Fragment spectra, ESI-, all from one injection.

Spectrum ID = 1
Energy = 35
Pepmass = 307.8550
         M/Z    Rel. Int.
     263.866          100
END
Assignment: Tentative composition C7H4Br2NO3-. This scan alone may not settle the call. (p = 0.81). Retention time: 349 s.
Chance of each structure for C7H5Br2NO3 [M-H]-: 2-amino-4,6-dibromo-3-hydroxybenzoic acid, Nc1c(O)c(Br)cc(Br)c1C(=O)O 0.21; 4-amino-3,5-dibromo-2-hydroxybenzoic acid, Nc1c(Br)cc(C(=O)O)c(O)c1Br 0.04; other 0.75
Fragment ions: 263.866 = C6H4Br2NO-

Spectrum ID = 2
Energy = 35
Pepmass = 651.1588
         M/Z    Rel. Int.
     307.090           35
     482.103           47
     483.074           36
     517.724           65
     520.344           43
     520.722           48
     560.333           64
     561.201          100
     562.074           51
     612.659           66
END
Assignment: Tentative composition C29H31O17-. Another ion of the same compound would help confirm this. Much of the strong signal is not assigned to this ion. Retention time: 356 s.

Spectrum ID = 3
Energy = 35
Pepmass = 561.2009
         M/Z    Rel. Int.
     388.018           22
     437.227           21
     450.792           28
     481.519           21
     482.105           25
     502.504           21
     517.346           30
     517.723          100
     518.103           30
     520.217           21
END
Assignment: No confident match or formula. Retention time: 489 s.

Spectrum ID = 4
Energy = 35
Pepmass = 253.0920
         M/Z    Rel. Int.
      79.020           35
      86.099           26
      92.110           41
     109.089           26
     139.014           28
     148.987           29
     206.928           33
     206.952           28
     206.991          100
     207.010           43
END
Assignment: Unknown. Retention time: 548 s.

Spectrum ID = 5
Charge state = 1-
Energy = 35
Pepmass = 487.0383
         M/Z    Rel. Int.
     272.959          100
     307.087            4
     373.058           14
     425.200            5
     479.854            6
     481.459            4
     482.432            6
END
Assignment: Unknown. Retention time: 623 s.

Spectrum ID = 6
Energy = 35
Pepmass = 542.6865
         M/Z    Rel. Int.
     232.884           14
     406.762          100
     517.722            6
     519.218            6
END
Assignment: Likely inorganic or metal-containing ion. (p = 0.65). Retention time: 652 s.

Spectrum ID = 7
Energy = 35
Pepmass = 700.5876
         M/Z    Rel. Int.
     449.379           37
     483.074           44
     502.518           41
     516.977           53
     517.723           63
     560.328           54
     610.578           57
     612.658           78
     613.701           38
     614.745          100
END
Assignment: Tentative composition C44H78NO5-. Much of the strong signal is not assigned to this ion. Retention time: 673 s.

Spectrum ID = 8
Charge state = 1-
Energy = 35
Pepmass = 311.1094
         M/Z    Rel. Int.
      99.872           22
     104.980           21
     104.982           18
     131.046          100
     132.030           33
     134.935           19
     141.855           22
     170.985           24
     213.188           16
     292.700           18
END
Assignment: Neutral losses: C6H12O6 to 131.046. Retention time: 695 s.

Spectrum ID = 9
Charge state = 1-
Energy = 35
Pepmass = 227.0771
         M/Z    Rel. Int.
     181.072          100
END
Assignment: Tentative composition C7H15O8-. Another ion of the same compound would help confirm this. (p = 0.87). Retention time: 742 s.
Fragment ions: 181.072 = C6H13O6-

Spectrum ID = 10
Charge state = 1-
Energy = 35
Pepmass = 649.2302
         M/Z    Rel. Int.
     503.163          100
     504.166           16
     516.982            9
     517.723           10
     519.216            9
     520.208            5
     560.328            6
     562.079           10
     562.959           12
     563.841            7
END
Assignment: Tentative formulas, best first: C36H33N4O8-, score 0.10. Retention time: 751 s.

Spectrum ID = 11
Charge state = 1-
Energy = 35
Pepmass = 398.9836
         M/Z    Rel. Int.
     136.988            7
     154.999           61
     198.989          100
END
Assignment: Possibly a dimer of the ion at 198.989. Tentative formulas, best first: C9H12N4O8PS2-, score 0.15. Retention time: 883 s.

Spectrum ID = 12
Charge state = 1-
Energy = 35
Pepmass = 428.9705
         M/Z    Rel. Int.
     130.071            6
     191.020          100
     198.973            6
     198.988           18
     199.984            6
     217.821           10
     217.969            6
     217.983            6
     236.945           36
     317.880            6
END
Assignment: Tentative composition C14H9N2O10S2-. Retention time: 891 s.

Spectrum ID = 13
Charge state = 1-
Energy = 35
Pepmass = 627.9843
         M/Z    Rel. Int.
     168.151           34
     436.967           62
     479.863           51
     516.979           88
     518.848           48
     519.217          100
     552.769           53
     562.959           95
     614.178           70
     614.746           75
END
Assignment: Likely inorganic or metal-containing ion. (p = 0.65). Retention time: 924 s.

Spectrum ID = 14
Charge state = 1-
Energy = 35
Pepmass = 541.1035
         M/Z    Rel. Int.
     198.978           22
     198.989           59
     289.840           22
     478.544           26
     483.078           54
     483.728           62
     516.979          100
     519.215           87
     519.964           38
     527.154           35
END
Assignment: Likely inorganic or metal-containing ion. (p = 0.65). Retention time: 973 s.

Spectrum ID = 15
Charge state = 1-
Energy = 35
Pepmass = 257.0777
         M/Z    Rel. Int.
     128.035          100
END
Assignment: Tentative composition C10H13N2O6-. (p = 0.75). Retention time: 1021 s.
Fragment ions: 128.035 = C5H6NO3-

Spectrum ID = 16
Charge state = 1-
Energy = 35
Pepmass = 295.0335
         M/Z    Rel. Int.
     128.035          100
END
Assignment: Tentative formulas, best first: C8H12N2O8P-, score 0.61. If right, neutral C8H13N2O8P, [M-H]-. Retention time: 1053 s.

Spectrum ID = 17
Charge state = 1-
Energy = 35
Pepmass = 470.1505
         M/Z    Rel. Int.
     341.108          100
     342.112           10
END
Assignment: Tentative composition C17H28NO14-. (p = 0.64). Retention time: 1058 s.
Fragment ions: 341.108 = C12H21O11-

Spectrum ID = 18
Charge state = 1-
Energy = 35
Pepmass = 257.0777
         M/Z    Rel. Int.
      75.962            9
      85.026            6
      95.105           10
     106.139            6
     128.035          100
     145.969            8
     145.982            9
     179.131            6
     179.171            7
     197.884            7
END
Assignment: Tentative composition C10H13N2O6-. (p = 0.57). Retention time: 1076 s.
Fragment ions: 128.035 = C5H6NO3-

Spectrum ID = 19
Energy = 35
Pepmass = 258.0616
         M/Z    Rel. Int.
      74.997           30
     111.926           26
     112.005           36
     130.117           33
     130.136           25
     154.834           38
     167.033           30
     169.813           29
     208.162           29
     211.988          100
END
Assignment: Neutral losses: C6H10O4 to 112.005. Retention time: 1083 s.

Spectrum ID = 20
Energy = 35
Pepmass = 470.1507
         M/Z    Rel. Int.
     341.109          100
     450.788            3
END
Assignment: Tentative composition C17H28NO14-. (p = 0.54). Retention time: 1113 s.
Fragment ions: 341.109 = C12H21O11-

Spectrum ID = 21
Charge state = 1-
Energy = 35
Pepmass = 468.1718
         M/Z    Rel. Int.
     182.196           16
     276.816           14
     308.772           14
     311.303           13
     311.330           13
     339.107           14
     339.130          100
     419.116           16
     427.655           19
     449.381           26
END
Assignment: Tentative composition C18H30NO13-. Much of the strong signal is not assigned to this ion. Retention time: 1322 s.

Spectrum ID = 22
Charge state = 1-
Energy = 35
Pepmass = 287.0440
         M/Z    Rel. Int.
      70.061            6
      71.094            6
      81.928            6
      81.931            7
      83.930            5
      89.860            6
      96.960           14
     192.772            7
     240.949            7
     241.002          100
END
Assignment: Likely inorganic or metal-containing ion. (p = 0.65). Retention time: 1400 s.

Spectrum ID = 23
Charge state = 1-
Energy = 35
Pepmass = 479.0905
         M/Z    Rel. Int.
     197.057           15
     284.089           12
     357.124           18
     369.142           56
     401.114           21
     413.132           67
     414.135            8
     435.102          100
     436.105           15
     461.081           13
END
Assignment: Tentative formulas, best first: C16H23N4O9S2-, score 0.26. Neutral losses: H2O to 461.081, CO2 to 435.102. Retention time: 1481 s.

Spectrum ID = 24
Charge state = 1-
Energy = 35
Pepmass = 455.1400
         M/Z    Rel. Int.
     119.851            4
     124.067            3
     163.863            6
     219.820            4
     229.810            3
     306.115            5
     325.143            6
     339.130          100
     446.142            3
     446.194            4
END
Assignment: Not annotated. Retention time: 1501 s.

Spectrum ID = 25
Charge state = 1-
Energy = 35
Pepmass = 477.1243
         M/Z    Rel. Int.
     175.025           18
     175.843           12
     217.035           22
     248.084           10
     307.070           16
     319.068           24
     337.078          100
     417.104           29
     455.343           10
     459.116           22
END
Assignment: Tentative composition C19H25O14-. (p = 0.66). Retention time: 1521 s.
Fragment ions: 459.116 = C19H23O13-; 417.104 = C17H21O12-; 337.078 = C12H17O11-; 319.068 = C12H15O10-; 217.035 = C8H9O7-; 175.025 = C6H7O6-

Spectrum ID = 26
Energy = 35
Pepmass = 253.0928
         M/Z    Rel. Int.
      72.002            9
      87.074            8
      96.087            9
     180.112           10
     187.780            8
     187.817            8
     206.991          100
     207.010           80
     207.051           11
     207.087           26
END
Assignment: Tentative composition C9H17O8-. Much of the strong signal is not assigned to this ion. Retention time: 1554 s.

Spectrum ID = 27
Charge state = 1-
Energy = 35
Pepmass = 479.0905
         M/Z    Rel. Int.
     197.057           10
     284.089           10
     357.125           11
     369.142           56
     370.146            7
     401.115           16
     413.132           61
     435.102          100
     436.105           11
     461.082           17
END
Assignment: Tentative formulas, best first: C16H23N4O9S2-, score 0.20. Neutral losses: H2O to 461.082, CO2 to 435.102. Retention time: 1558 s.

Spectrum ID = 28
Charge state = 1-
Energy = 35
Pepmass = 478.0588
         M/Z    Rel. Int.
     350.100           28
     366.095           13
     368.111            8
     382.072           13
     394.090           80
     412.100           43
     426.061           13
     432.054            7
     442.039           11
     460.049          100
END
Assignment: Tentative formulas, best first: C16H20N3O10S2-, score 0.53. If C16H20N3O10S2-: fragment formulas: 460.049 C16H18N3O9S2-, 442.039 C16H16N3O8S2-, 432.054 C15H18N3O8S2-, 426.061 C16H16N3O9S-, 412.100 C16H18N3O10-, 394.090 C16H16N3O9-, 382.072 C15H16N3O7S-, 368.111 C15H18N3O8-, 366.095 C15H16N3O8-, 350.100 C15H16N3O7-. Neutral losses: H2O to 460.049, 2 H2O to 442.039. Retention time: 1600 s.

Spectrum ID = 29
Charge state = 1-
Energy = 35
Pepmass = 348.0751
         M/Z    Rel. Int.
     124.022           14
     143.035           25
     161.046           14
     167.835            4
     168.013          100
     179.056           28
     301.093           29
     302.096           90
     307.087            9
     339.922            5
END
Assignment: Neutral losses: C6H12O6 to 168.013. Retention time: 1604 s.

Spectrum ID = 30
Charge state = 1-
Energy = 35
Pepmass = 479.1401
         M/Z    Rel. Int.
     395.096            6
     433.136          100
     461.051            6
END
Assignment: Tentative composition C19H27O14-. (p = 0.63). Retention time: 1706 s.
Fragment ions: 433.136 = C18H25O12-

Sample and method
Listed for the study as a whole: Petroselinum crispum, blank sample
Instrument: LTQ-FT (Thermo Fisher Scientific)
Sample: tissue: root; cultivar: Paramount; treatment: cultivation shelf grown; organism: Petroselinum crispum
Project: LC-MS analysis of parsley
